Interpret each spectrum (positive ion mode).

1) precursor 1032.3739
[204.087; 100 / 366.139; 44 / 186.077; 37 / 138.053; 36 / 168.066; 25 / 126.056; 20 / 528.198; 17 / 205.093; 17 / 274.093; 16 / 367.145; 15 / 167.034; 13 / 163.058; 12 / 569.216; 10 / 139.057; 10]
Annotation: Ion formula probably C37H66N3O30+. Observed at 14 s.

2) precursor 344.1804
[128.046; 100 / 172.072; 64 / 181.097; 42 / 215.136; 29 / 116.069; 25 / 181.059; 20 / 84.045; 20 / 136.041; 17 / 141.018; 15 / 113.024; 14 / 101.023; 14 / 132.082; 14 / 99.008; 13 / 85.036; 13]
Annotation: By mass alone: 132.082 C9H10N+, 113.024 C5H5O3+, 101.023 C4H5O3+, 99.008 C4H3O3+, 84.045 C4H6NO+. Observed at 40 s.

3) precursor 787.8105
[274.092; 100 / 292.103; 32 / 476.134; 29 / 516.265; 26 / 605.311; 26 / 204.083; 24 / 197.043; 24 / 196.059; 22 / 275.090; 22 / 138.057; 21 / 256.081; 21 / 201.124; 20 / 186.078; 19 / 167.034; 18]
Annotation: Not annotated. Observed at 61 s.

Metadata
Organism or sample type: Mus musculus
Mass spectrometer: impact
Genotype: ApoE knockout
Material: feces
Study: ApoE-Knockout Mice Hypoxia Antibiotics
